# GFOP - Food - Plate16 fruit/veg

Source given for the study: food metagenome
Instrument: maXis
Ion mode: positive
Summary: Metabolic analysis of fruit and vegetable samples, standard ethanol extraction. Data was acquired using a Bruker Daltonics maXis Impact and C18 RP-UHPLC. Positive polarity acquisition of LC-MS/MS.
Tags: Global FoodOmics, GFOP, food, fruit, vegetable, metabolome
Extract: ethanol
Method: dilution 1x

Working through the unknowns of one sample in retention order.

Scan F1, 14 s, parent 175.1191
60.0593 | 51; 70.0659 | 999 <C4H8N+ (loss of C2H7N3O2)>; 71.0487 | 43 <C4H7O+ (loss of C2H8N4O)>; 72.0811 | 50 <C4H10N+ (loss of C2H5N3O2)>; 84.0821 | 46; 84.9603 | 96; 98.0592 | 51 <C5H8NO+ (loss of CH7N3O)>; 98.9748 | 84; 104.9055 | 53; 116.0718 | 136; 130.0971 | 281 <C5H12N3O+ (loss of CH3NO)>; 158.0931 | 78 <C6H12N3O2+ (loss of NH3)>; 175.1206 | 74 <precursor>
Assignment: [M+H]+ of C6H14N4O2, probably Arginine, NC(N)=NCCCC(N)C(=O)O. Estimated probability 0.83.
Chance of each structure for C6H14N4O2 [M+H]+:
  Arginine, NC(N)=NCCCC(N)C(=O)O (0.83)
  none of these (0.17)

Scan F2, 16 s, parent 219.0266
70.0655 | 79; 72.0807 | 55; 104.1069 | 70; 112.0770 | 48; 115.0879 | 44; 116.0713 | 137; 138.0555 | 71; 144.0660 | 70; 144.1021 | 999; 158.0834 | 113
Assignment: By mass alone: 70.0655 C4H8N+.

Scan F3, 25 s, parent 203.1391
69.0698 | 53 <C5H9+ (loss of C4H10N2O3)>; 86.0969 | 999 <C5H12N+ (loss of C4H7NO3)>; 128.0704 | 47 <C6H10NO2+ (loss of C3H9NO)>; 130.0655 | 426; 131.0647 | 67; 156.1010 | 49 <C8H14NO2+ (loss of CH5NO)>; 157.0754 | 241
Assignment: Ion formula probably C9H19N2O3+. This spectrum alone may not be enough to confirm it. Estimated probability 0.84.

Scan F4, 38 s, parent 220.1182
70.0295 | 80 <C3H4NO+ (loss of C6H14O4)>; 86.0967 | 239 <C5H12N+ (loss of C4H6O5)>; 90.0552 | 250 <C3H8NO2+ (loss of C6H10O3)>; 95.0494 | 241 <C6H7O+ (loss of C3H11NO4)>; 96.0803 | 149 <C6H10N+ (loss of C3H8O5)>; 98.0241 | 423 <C4H4NO2+ (loss of C5H14O3)>; 103.0538 | 202 <C8H7+ (loss of CH11NO5)>; 103.0751 | 89 <C5H11O2+ (loss of C4H7NO3)>; 113.0595 | 121 <C6H9O2+ (loss of C3H9NO3)>; 116.0343 | 95 <C4H6NO3+ (loss of C5H12O2)>; 120.0806 | 999 <C8H10N+ (loss of CH8O5)>; 124.0756 | 795 <C7H10NO+ (loss of C2H8O4)>; 125.0787 | 110; 126.0108 | 90; 130.0641 | 129; 132.0449 | 111 <C8H6NO+ (loss of CH12O4)>; 132.1011 | 86 <C6H14NO2+ (loss of C3H4O3)>; 142.0859 | 318 <C7H12NO2+ (loss of C2H6O3)>; 158.0619 | 137; 160.0749 | 93; 184.0965 | 290 <C9H14NO3+ (loss of 2 H2O)>; 202.1089 | 246
Assignment: [M+H]+ of C9H17NO5; best candidate, uncertain: pantothenic acid, CC(C)(CO)C(O)C(=O)NCCC(=O)O. Estimated probability 0.63.
Chance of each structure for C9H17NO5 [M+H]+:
  pantothenic acid, CC(C)(CO)C(O)C(=O)NCCC(=O)O (0.63)
  3-[(3,5-dihydroxy-3-methylpentanoyl)amino]propanoic acid, CC(O)(CCO)CC(=O)NCCC(=O)O (0.08)
  3-[(2,4-dihydroxy-4-methylpentanoyl)amino]propanoic acid, CC(C)(O)CC(O)C(=O)NCCC(=O)O (0.04)
  3-[(2,5-dihydroxy-4-methylpentanoyl)amino]propanoic acid, CC(CO)CC(O)C(=O)NCCC(=O)O (0.04)
  none of these (0.21)

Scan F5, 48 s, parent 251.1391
117.0333 | 54 <C8H5O+ (loss of C5H14N2O2)>; 120.0809 | 231 <C8H10N+ (loss of C5H9NO3)>; 135.0443 | 240 <C8H7O2+ from *C=Cc1ccc(O)c(O)c1>; 145.0282 | 176; 163.0387 | 999 <C9H7O3+ caffeoyl acylium>; 164.0410 | 48
Assignment: [M+H]+ of C13H18N2O3, probably Caffeoyl putrescin, NCCCCNC(=O)C=Cc1ccc(O)c(O)c1. Class: Cinnamic acids and derivatives. Estimated probability 0.86.
Chance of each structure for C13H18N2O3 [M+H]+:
  Caffeoyl putrescin, NCCCCNC(=O)C=Cc1ccc(O)c(O)c1 (0.86)
  none of these (0.14)

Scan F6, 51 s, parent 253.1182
103.0539 | 68 <C8H7+ (loss of C4H10N2O4)>; 105.0714 | 45; 112.0387 | 105 <C5H6NO2+ (loss of C7H11NO2)>; 120.0809 | 999 <C8H10N+ (loss of C4H7NO4)>; 121.0831 | 64; 131.0495 | 51 <C9H7O+ (loss of C3H10N2O3)>; 135.0434 | 74 <C8H7O2+ (loss of C4H10N2O2)>; 140.0339 | 73 <C6H6NO3+ (loss of C6H11NO)>; 145.0289 | 47 <C9H5O2+ (loss of C3H12N2O2)>; 149.0597 | 45 <C9H9O2+ (loss of C3H8N2O2)>; 163.0389 | 210 <C9H7O3+ (loss of C3H10N2O)>; 166.0850 | 180
Assignment: [M+H]+ of C12H16N2O4; probably Ser-phe, NC(CO)C(=O)NC(Cc1ccccc1)C(=O)O or a near isomer. Estimated probability 0.80.
Chance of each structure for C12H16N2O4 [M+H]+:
  Ser-phe, NC(CO)C(=O)NC(Cc1ccccc1)C(=O)O (0.43)
  none of these (0.57)

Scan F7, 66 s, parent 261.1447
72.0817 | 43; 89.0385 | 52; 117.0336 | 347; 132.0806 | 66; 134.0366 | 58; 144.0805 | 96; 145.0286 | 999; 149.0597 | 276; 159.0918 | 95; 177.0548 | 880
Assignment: No annotation.

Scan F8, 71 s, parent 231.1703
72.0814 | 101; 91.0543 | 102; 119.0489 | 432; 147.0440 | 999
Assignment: Ion formula probably C11H23N2O3+. This spectrum alone may not be enough to confirm it. Much of the strong signal is not assigned to this ion.

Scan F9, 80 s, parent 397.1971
119.0500 | 42 <C8H7O+>; 136.0746 | 80; 145.0281 | 211 <C9H5O2+>; 147.0442 | 999 <C9H7O2+>; 148.0480 | 76; 150.0914 | 113 <C9H12NO+>; 167.1181 | 99 <C9H15N2O+>; 177.0554 | 682 <C10H9O3+>; 178.0582 | 92; 218.1161 | 86; 221.1497 | 47 <C9H21N2O4+ (loss of C10H8O3)>; 227.1259 | 65; 313.1543 | 202 <C18H21N2O3+ (loss of CH8O4)>; 343.1653 | 90 <C19H23N2O4+ (loss of 3 H2O)>
Assignment: C19H29N2O7+; most likely C19H28N2O7 as [M+H]+. No structure assigned. Estimated probability 0.88.
Chance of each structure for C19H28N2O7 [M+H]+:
  O=C(C=Cc1ccc(O)cc1)NCCCCNCC(=O)C(O)C(O)C(O)CO (in silico) (0.17)
  none of these (0.83)

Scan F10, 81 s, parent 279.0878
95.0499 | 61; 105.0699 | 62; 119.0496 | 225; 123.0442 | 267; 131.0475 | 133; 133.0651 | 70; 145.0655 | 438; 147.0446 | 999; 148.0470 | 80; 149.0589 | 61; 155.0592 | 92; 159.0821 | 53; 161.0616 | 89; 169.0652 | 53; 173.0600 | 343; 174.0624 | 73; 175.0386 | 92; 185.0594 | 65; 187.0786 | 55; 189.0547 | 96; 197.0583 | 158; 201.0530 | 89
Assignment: Mass differences fit C5H8O4 to 147.0446. By mass alone: 123.0442 C7H7O2+, 105.0699 C8H9+.

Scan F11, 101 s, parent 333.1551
84.0459 | 45; 125.0686 | 47; 130.0663 | 98; 144.0791 | 56; 146.0559 | 68 <C4H8N3O3+ (loss of C12H13NO)>; 147.0449 | 66 <C9H7O2+ (loss of C7H14N4O2)>; 149.0592 | 95 <C9H9O2+ (loss of C7H12N4O2)>; 151.0398 | 999 <C8H7O3+ (loss of C8H14N4O)>; 152.0421 | 137; 159.0909 | 50 <C10H11N2+ (loss of C6H10N2O4)>; 169.0489 | 47 <C8H9O4+ (loss of C8H12N4)>; 170.0593 | 47 <C11H8NO+ (loss of C5H13N3O3)>; 183.0819 | 85; 188.0712 | 292 <C11H10NO2+ (loss of C5H11N3O2)>; 210.0675 | 50; 211.0753 | 105 <C14H11O2+ (loss of C2H10N4O2)>; 212.0829 | 53; 243.0482 | 104; 244.0498 | 54; 270.1211 | 61; 271.1085 | 46 <C15H15N2O3+ (loss of CH6N2O)>; 315.1439 | 82
Assignment: C16H21N4O4+; most likely C16H20N4O4 as [M+H]+. No structure assigned. Class: Carboxylic acids and derivatives. Estimated probability 0.88.
Chance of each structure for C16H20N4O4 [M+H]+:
  Glutaminyl-tryptophan, NC(=O)CCC(N)C(=O)NC(Cc1c[nH]c2ccccc12)C(=O)O (0.45)
  NC(=O)C(N)CCC(=O)NC(Cc1c[nH]c2ccccc12)C(=O)O (0.14)
  none of these (0.41)

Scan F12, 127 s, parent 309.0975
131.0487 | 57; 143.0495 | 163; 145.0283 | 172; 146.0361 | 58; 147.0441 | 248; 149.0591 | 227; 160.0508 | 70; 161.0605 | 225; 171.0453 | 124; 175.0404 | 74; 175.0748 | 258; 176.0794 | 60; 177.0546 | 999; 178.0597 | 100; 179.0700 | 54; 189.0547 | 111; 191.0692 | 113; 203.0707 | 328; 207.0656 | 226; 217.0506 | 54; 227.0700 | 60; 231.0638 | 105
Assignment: Mass differences fit C5H8O4 to 177.0546, C6H10O5 to 147.0441.

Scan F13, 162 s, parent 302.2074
72.0804 | 242 <C4H10N+>; 86.0970 | 75 <C5H12N+>; 107.0855 | 41 <C8H11+ (loss of C6H17N3O4)>; 119.0487 | 210 <C8H7O+ (loss of C6H21N3O3)>; 119.0857 | 41 <C9H11+ (loss of C5H17N3O4)>; 121.0996 | 53; 132.1026 | 50 <C6H14NO2+ (loss of C8H14N2O2)>; 142.1208 | 64; 143.1178 | 664 <C7H15N2O+ (loss of C7H13NO3)>; 147.0119 | 44; 147.0439 | 999 <C9H7O2+ (loss of C5H21N3O2)>; 148.0479 | 63; 163.0748 | 134 <C10H11O2+ (loss of C4H17N3O2)>; 167.0710 | 180; 171.1122 | 72 <C8H15N2O2+ (loss of C6H13NO2)>; 175.0056 | 42; 218.1190 | 44; 224.0853 | 49; 225.0844 | 44; 231.1724 | 44; 279.0454 | 41
Assignment: C14H28N3O4+; most likely C14H27N3O4 as [M+H]+. No structure assigned. A better scan would help confirm this. Estimated probability 0.77.

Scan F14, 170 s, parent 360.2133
72.0818 | 399; 107.0849 | 55 <C8H11+>; 116.0711 | 148 <C5H10NO2+>; 119.0476 | 148 <C6H5N3+•>; 120.0453 | 181 <C7H6NO+>; 133.0658 | 41 <C9H9O+>; 137.1059 | 55; 138.0923 | 111 <C8H12NO+>; 147.0433 | 999 <C9H7O2+>; 148.0452 | 48; 153.0565 | 58; 155.1183 | 144 <C8H15N2O+>; 162.0760 | 521 <C6H12NO4+ (loss of C10H18N2O2)>; 163.0767 | 69; 171.1486 | 644 <C9H19N2O+ (loss of C7H11NO5)>; 177.0576 | 54; 199.1427 | 64; 215.1406 | 84; 218.1175 | 60 <C13H16NO2+ (loss of C3H14N2O4)>; 219.0993 | 44; 237.0301 | 50; 261.1423 | 111
Assignment: Ion formula probably C16H30N3O6+. This spectrum alone may not be enough to confirm it. Estimated probability 0.60.

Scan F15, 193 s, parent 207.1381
85.0281 | 331 <C4H5O2+ (loss of C9H14)>; 91.0545 | 467 <C7H7+ (loss of C6H12O2)>; 103.0542 | 283 <C8H7+ (loss of C5H12O2)>; 105.0698 | 999 <C8H9+ (loss of C5H10O2)>; 107.0489 | 537 <C7H7O+ (loss of C6H12O)>; 117.0692 | 282 <C9H9+ (loss of C4H10O2)>; 119.0851 | 939 <C9H11+ (loss of C4H8O2)>; 121.1010 | 401 <C9H13+ (loss of C4H6O2)>; 123.1171 | 293 <C9H15+ (loss of C4H4O2)>; 129.0700 | 481 <C10H9+ (loss of C3H10O2)>; 130.0763 | 362; 131.0859 | 596 <C10H11+ (loss of C3H8O2)>; 141.0702 | 431 <C11H9+ (loss of C2H10O2)>; 143.0841 | 320; 145.1011 | 414 <C11H13+ (loss of C2H6O2)>; 147.0816 | 456; 147.1160 | 700 <C11H15+ (loss of C2H4O2)>; 156.0937 | 769 <C12H12+•>; 159.0819 | 580; 163.1117 | 554 <C11H15O+ (loss of C2H4O)>; 174.1040 | 274 <C12H14O+•>; 189.1271 | 785 <C13H17O+ (loss of H2O)>
Assignment: C13H19O2+; most likely C13H18O2 as [M+H]+. No structure assigned. Estimated probability 0.74.
Chance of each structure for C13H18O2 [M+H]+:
  CC1=CCC2(O1)C(C)=CC(=O)CC2(C)C (0.05)
  4-Oxo-b-ionone, CC(=O)C=CC1=C(C)C(=O)CCC1(C)C (0.05)
  3,5,5-trimethyl-4-[(E)-3-oxobut-1-enyl]cyclohex-2-en-1-one, CC(=O)C=CC1C(C)=CC(=O)CC1(C)C (0.05)
  C=C1C=CCC(C)(C)C1(O)C=CC(C)=O (0.03)
  none of these (0.82)

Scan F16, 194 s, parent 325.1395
147.0912 | 71 <C9H11N2+ (loss of C6H10O6)>; 149.0589 | 51 <C9H9O2+ (loss of C6H12N2O4)>; 173.0703 | 102 <C10H9N2O+ (loss of C5H12O5)>; 175.0869 | 122 <C10H11N2O+ (loss of C5H10O5)>; 191.0815 | 999 <C10H11N2O2+ from *n1c(=O)c(=O)[nH]c2cc(C)c(C)cc21>; 192.0851 | 101; 307.1284 | 79 <C15H19N2O5+ (loss of H2O)>
Assignment: [M+H]+ of C15H20N2O6, probably Quinoxalinedione + 2Methyl +, Cc1cc2[nH]c(=O)c(=O)n(CC(O)C(O)C(O)CO)c2cc1C. Class: Diazanaphthalenes. Estimated probability 0.78.
Chance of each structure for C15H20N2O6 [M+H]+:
  Quinoxalinedione + 2Methyl +, Cc1cc2[nH]c(=O)c(=O)n(CC(O)C(O)C(O)CO)c2cc1C (0.78)
  Cc1cc2[nH]c(=O)c(=O)[nH]c2c(CC(O)C(O)C(O)CO)c1C (0.05)
  none of these (0.17)

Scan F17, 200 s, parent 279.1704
69.0686 | 68; 86.0971 | 999 <C5H12N+ (loss of C10H11NO3)>; 120.0814 | 522 <C8H10N+ (loss of C7H13NO3)>; 121.0835 | 43; 166.0867 | 131 <C9H12NO2+ (loss of C6H11NO)>; 177.0538 | 46 <C10H9O3+ (loss of C5H14N2)>
Assignment: [M+H]+ of C15H22N2O3; a weak lead is H-Leu-Phe-OH, CC(C)CC(N)C(=O)NC(Cc1ccccc1)C(=O)O or something close to it. Class: Carboxylic acids and derivatives. Estimated probability 0.52.
Chance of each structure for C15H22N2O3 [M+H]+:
  H-Leu-Phe-OH, CC(C)CC(N)C(=O)NC(Cc1ccccc1)C(=O)O (0.52)
  H-Ile-Phe, CCC(C)C(N)C(=O)NC(Cc1ccccc1)C(=O)O (0.06)
  none of these (0.42)

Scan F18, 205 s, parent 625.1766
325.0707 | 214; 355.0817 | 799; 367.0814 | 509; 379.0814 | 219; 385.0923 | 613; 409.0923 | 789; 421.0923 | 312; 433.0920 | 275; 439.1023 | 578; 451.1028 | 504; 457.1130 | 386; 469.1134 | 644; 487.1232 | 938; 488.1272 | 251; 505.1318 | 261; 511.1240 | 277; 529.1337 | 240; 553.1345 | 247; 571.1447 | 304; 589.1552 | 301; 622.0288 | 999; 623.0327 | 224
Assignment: Ion formula C28H33O16+; adduct and structure open.

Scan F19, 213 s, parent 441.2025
110.0239 | 948 <C5H4NO2+>; 111.0272 | 59; 152.0708 | 999 <C8H10NO2+>; 153.0726 | 84; 169.0972 | 747 <C8H13N2O2+>; 170.0996 | 63; 175.0744 | 62; 177.0548 | 165 <C10H9O3+>; 241.0864 | 42 <C15H13O3+>; 273.1126 | 49 <C16H17O4+ (loss of C8H12N2O2)>; 441.2007 | 119 <precursor>
Assignment: C24H29N2O6+; most likely C24H28N2O6 as [M+H]+. No structure assigned. Estimated probability 0.75.

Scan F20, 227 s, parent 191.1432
91.0545 | 244 <C7H7+ (loss of C6H12O)>; 103.0534 | 67 <C8H7+ (loss of C5H12O)>; 105.0476 | 67; 105.0688 | 493; 107.0861 | 170 <C8H11+ (loss of C5H8O)>; 117.0686 | 74; 118.0776 | 106 <C9H10+•>; 119.0866 | 199; 128.0654 | 60; 129.0663 | 89; 131.0866 | 264; 133.0646 | 137 <C9H9O+ (loss of C4H10)>; 133.1013 | 999 <C10H13+ (loss of C3H6O)>; 134.1040 | 136; 135.0808 | 96 <C9H11O+ (loss of C4H8)>; 141.0722 | 91; 143.0870 | 155; 145.1010 | 71 <C11H13+ (loss of C2H6O)>; 149.1297 | 67; 158.1030 | 79; 159.0808 | 60; 161.0961 | 167 <C11H13O+ (loss of C2H6)>
Assignment: Ion formula C13H19O+; adduct and structure open. A better scan would help confirm this. Estimated probability 0.98.

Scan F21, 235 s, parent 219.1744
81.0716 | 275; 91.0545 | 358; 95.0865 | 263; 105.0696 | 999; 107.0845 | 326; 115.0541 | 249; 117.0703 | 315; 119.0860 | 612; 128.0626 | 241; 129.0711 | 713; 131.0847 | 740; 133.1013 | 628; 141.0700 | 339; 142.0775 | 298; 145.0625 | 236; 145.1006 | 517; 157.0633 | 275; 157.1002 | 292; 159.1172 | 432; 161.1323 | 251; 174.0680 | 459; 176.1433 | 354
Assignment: Ion formula C15H23O+; adduct and structure open.

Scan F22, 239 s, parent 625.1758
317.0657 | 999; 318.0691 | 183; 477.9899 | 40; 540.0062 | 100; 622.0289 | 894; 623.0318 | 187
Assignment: Ion formula C28H33O16+; adduct and structure open.
